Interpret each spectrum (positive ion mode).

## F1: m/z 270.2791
strong (>30%): 270.2791 [C17H36NO+ precursor] 158.1539 [C9H20NO+]
medium (5-30%): 71.0862 [C5H11+] 57.0707 [C4H9+]
weak (<5%): 91.8885 230.1397 80.9485 69.0705 [C5H9+] 122.1480 159.1576 231.1234 171.1523 97.9774 160.9444 182.8069 113.0750 105.0324
Which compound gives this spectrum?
C17H36NO+; most likely C17H35NO as [M+H]+. No structure assigned. This scan alone may not settle the call. (p = 0.82). RT 6.6 min.

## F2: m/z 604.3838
strong (>30%): 177.1274 [C12H17O+] 263.1641 [C16H23O3+] 207.1016 [C12H15O3+] 87.0446 [C4H7O2+]
medium (5-30%): 121.0650 [C8H9O+] 163.0756 [C10H11O2+] 178.1308 264.1678 219.1380 [C14H19O2+] 208.1052
Annotation?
Likely Cc1cc(CCC(=O)OCCOCCOCCOC(=O)CCc2cc(C)c(O)c(C(C)(C)C)c2)cc(C(C)(C)C)c1O (C34H50O8, [M+NH4]+). Likely class: Benzene and substituted derivatives. (p = 0.85). RT 6.6 min.
Chance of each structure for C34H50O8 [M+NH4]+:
Cc1cc(CCC(=O)OCCOCCOCCOC(=O)CCc2cc(C)c(O)c(C(C)(C)C)c2)cc(C(C)(C)C)c1O 85%
none of these 15%

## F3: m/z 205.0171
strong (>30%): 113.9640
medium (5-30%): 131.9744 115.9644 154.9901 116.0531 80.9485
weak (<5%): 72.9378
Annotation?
Likely inorganic or metal-containing ion. (p = 0.80). RT 6.4 min.

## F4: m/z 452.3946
strong (>30%): 89.0602 239.1488 [C10H23O6+] 133.0860
medium (5-30%): 240.1522 177.1122 151.0965 [C6H15O4+] 134.0893
weak (<5%): 90.0636 195.1229 [C8H19O5+]
Identity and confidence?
Likely CCCCCCCCCCCCCCOCCOCCOCCOCCOCCO or a close isomer (C24H50O6, [M+NH4]+). Likely class: Organooxygen compounds. (p = 0.75). RT 6.6 min.
Chance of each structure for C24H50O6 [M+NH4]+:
CCCCCCCCCCCCCCOCCOCCOCCOCCOCCO 75%
none of these 25%

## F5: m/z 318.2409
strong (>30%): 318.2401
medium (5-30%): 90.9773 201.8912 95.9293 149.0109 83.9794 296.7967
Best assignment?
The ion is C18H33NNaO2+. Another ion of the same compound would help confirm this. RT 6.4 min.

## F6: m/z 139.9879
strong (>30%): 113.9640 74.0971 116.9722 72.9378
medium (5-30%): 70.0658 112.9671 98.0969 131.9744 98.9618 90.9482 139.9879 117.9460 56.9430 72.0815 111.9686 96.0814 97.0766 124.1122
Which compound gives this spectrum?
Likely inorganic or metal-containing ion. This scan alone may not settle the call. (p = 0.78). RT 6.4 min.

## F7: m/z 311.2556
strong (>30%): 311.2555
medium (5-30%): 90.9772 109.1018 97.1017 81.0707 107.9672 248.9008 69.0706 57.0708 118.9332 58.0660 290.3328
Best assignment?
The ion is C17H36NaO3+. Another ion of the same compound would help confirm this. RT 6.4 min.

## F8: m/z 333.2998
strong (>30%): 89.0603 151.0966 [C6H15O4+]
medium (5-30%): 133.0861 229.0971 80.9484 107.0706 [C4H11O3+] 241.7227 230.2332 97.0809 240.2491 110.0394 260.2914 100.1400
weak (<5%): 77.8957 51.0784
Which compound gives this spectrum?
[M+H]+ of C19H40O4; a weak lead is 2-[2-(2-tridecoxyethoxy)ethoxy]ethanol, CCCCCCCCCCCCCOCCOCCOCCO or something close to it. Likely class: Organooxygen compounds. (p = 0.68). RT 6.3 min.
Chance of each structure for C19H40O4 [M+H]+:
2-[2-(2-tridecoxyethoxy)ethoxy]ethanol, CCCCCCCCCCCCCOCCOCCOCCO 68%
none of these 32%

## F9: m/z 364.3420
strong (>30%): 151.0965 [C6H15O4+] 89.0602
medium (5-30%): 133.0860 152.0999
weak (<5%): 107.0706 [C4H11O3+] 90.0636
Annotation?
[M+NH4]+ of C20H42O4; a weak lead is 2-[2-(2-tetradecoxyethoxy)ethoxy]ethanol, CCCCCCCCCCCCCCOCCOCCOCCO or something close to it. Likely class: Organooxygen compounds. (p = 0.59). RT 6.6 min.
Chance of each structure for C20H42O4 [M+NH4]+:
2-[2-(2-tetradecoxyethoxy)ethoxy]ethanol, CCCCCCCCCCCCCCOCCOCCOCCO 59%
none of these 41%

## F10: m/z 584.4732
strong (>30%): 89.0603 [C4H9O2+] 133.0861 [C6H13O3+]
medium (5-30%): 371.2271 177.1122 [C8H17O4+]
weak (<5%): 90.0636 134.0895
Best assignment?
[M+NH4]+ of C30H62O9; a weak lead is CCCCCCCCCCCCCCOCCOCCOCCOCCOCCOCCOCCOCCO or something close to it. Likely class: Organooxygen compounds. (p = 0.60). RT 6.5 min.
Chance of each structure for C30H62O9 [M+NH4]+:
CCCCCCCCCCCCCCOCCOCCOCCOCCOCCOCCOCCOCCO 60%
none of these 40%

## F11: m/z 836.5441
strong (>30%): 184.0734 [C5H15NO4P+] 95.0861 [C7H11+] 81.0705 [C6H9+]
medium (5-30%): 71.0862 [C5H11+] 86.0970 [C5H12N+] 79.0549 [C6H7+] 91.0547 [C7H7+] 93.0704 [C7H9+] 57.0707 [C4H9+] 67.0550 [C5H7+] 131.0856 [C10H11+] 91.8876 109.1015 [C8H13+] 117.0701 [C9H9+] 146.9817 85.1017 [C6H13+] 133.1013 [C10H13+] 69.0705 [C5H9+]
Which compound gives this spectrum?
Best ion formula, uncertain: C46H79NO10P+. Likely class: Glycerophospholipids. (p = 0.69). RT 6.4 min.

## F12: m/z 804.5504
strong (>30%): 184.0734 146.9818 [C2H5NaO4P+] 86.0970 [C5H12N+]
medium (5-30%): 125.0001
weak (<5%): 95.0860 [C7H11+] 81.0705 [C6H9+]
Best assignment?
Best ion formula, uncertain: C44H80NNaO8P+. Likely class: Glycerophospholipids. (p = 0.88). RT 6.6 min.

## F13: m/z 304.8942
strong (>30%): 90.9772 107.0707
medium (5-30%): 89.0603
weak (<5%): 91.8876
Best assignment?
Likely inorganic or metal-containing ion. This scan alone may not settle the call. (p = 0.78). RT 6.3 min.

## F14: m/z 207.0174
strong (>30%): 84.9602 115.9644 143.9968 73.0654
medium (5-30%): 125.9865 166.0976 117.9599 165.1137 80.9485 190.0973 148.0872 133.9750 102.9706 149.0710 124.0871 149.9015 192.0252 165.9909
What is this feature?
Likely inorganic or metal-containing ion. (p = 0.80). RT 6.6 min.

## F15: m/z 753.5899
strong (>30%): 146.9818 [C2H5NaO4P+] 86.0970 [C5H12N+]
medium (5-30%): 57.0707 [C4H9+] 71.0863 [C5H11+] 81.0706 [C6H9+] 91.8872 67.0550 [C5H7+] 570.5220 [C36H69NNaO2+] 91.0549 [C7H7+] 85.1018 [C6H13+] 361.2746 95.0861 [C7H11+] 109.1016 [C8H13+] 83.0862 [C6H11+] 69.0707 [C5H9+] 121.1015 [C9H13+] 105.0701 [C8H9+] 392.2942
Best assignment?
Likely the lipid SM 36:1;O2 (C41H83N2O6P, [M+Na]+). This scan alone may not settle the call. (p = 0.75). RT 6.5 min.

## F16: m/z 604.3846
strong (>30%): 177.1274 [C12H17O+] 207.1016 [C12H15O3+] 263.1641 [C16H23O3+] 87.0446 [C4H7O2+]
medium (5-30%): 121.0649 [C8H9O+] 178.1308 163.0754 [C10H11O2+] 264.1674 208.1047 219.1381 [C14H19O2+]
Identity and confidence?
Likely Cc1cc(CCC(=O)OCCOCCOCCOC(=O)CCc2cc(C)c(O)c(C(C)(C)C)c2)cc(C(C)(C)C)c1O (C34H50O8, [M+NH4]+). Likely class: Benzene and substituted derivatives. (p = 0.85). RT 6.3 min.
Chance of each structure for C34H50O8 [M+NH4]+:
Cc1cc(CCC(=O)OCCOCCOCCOC(=O)CCc2cc(C)c(O)c(C(C)(C)C)c2)cc(C(C)(C)C)c1O 85%
none of these 15%

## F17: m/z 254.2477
strong (>30%): 254.2476 [C16H32NO+ precursor] 69.0706 [C5H9+] 83.0861 [C6H11+]
medium (5-30%): 212.2374 [C14H30N+ (loss of C2H2O)] 97.1016 [C7H13+] 57.0707 [C4H9+] 111.1172 [C8H15+] 55.0550 [C4H7+] 60.0452 [C2H6NO+] 71.0862 [C5H11+] 219.2109 [C16H27+ (loss of H2O + NH3)] 95.0860 [C7H11+] 135.1169 [C10H15+] 85.1018 [C6H13+] 121.1014 [C9H13+] 149.9319 149.1324 125.1326 [C9H17+]
What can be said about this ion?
C16H32NO+; most likely C16H31NO as [M+H]+. No structure assigned. (p = 0.79). RT 6.6 min.

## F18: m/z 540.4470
strong (>30%): 89.0602 133.0860
medium (5-30%): 327.2014 [C14H31O8+] 177.1121 328.2045
weak (<5%): 90.0636 134.0894
Best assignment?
[M+NH4]+ of C28H58O8; a weak lead is CCCCCCCCCCCCCCOCCOCCOCCOCCOCCOCCOCCO or something close to it. Likely class: Organooxygen compounds. (p = 0.60). RT 6.6 min.
Chance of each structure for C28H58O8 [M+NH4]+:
CCCCCCCCCCCCCCOCCOCCOCCOCCOCCOCCOCCO 60%
none of these 40%

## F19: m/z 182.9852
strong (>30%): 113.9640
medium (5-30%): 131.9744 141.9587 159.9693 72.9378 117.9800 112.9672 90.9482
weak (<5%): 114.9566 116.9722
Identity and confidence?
Likely inorganic or metal-containing ion. (p = 0.80). RT 6.4 min.

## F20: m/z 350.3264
strong (>30%): 151.0965 [C6H15O4+] 89.0602
medium (5-30%): 133.0860 152.0998
weak (<5%): 90.0637
Annotation?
[M+NH4]+ of C19H40O4; a weak lead is 2-[2-(2-tridecoxyethoxy)ethoxy]ethanol, CCCCCCCCCCCCCOCCOCCOCCO or something close to it. Likely class: Organooxygen compounds. (p = 0.50). RT 6.3 min.
Chance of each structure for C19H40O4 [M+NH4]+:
2-[2-(2-tridecoxyethoxy)ethoxy]ethanol, CCCCCCCCCCCCCOCCOCCOCCO 50%
2-[2-(2-tridecan-2-yloxyethoxy)ethoxy]ethanol, CCCCCCCCCCCC(C)OCCOCCOCCO 9%
none of these 41%

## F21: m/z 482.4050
strong (>30%): 89.0602 133.0860 283.1750 [C12H27O7+]
medium (5-30%): 177.1122
weak (<5%): 284.1783 90.0636
Which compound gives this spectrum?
C25H56NO7+; most likely C25H52O7 as [M+NH4]+. No structure assigned. Likely class: Organooxygen compounds. (p = 0.88). RT 6.2 min.
Chance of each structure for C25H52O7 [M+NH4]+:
CCCCCCCCCCCCCOCCOCCOCCOCCOCCOCCO 27%
CCCCCCCCCCCC(C)OCCOCCOCCOCCOCCOCCO (in silico) 8%
none of these 65%

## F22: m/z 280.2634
strong (>30%): 95.0860 [C7H11+] 81.0705 [C6H9+] 263.2368 [C18H31O+ (loss of NH3)] 109.1015 [C8H13+] 69.0706 [C5H9+] 83.0861 [C6H11+] 245.2264 [C18H29+ (loss of H2O + NH3)] 97.1016 [C7H13+] 280.2634 [C18H34NO+ precursor] 67.0550 [C5H7+] 123.1170 [C9H15+] 55.0550 [C4H7+] 57.0707 [C4H9+]
medium (5-30%): 121.1014 [C9H13+] 135.1170 [C10H15+] 133.1012 [C10H13+] 147.1167 [C11H15+] 264.2406
What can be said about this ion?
A weak lead: FA 18:2 amide, C18H33NO, [M+H]+. (p = 0.66). RT 6.3 min.

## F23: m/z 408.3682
strong (>30%): 195.1228 [C8H19O5+] 89.0602 133.0860
medium (5-30%): 196.1262 151.0965 [C6H15O4+] 177.1122 107.0706 [C4H11O3+]
weak (<5%): 90.0636
Annotation?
[M+NH4]+ of C22H46O5; a weak lead is 2-[2-[2-(2-tetradecoxyethoxy)ethoxy]ethoxy]ethanol, CCCCCCCCCCCCCCOCCOCCOCCOCCO or something close to it. Likely class: Organooxygen compounds. (p = 0.64). RT 6.6 min.
Chance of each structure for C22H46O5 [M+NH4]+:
2-[2-[2-(2-tetradecoxyethoxy)ethoxy]ethoxy]ethanol, CCCCCCCCCCCCCCOCCOCCOCCOCCO 64%
none of these 36%

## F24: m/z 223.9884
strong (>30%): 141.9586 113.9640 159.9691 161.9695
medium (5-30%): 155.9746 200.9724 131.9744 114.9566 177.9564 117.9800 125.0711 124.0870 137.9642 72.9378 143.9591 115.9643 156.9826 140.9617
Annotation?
Likely inorganic or metal-containing ion. (p = 0.80). RT 6.5 min.

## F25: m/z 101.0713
strong (>30%): 59.0612 [C2H7N2+ (loss of C2H2O)] 60.0452 [C2H6NO+ (loss of C2H3N)]
medium (5-30%): 101.0714 [C4H9N2O+ precursor]
weak (<5%): 56.9656
What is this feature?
Best ion formula, uncertain: C4H9N2O+. (p = 0.88). RT 6.5 min.

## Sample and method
MS platform: Q Exactive
Study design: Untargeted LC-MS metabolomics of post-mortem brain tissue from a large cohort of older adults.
Run type: blank
Dataset: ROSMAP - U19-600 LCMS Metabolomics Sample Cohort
Tags: brain
Repository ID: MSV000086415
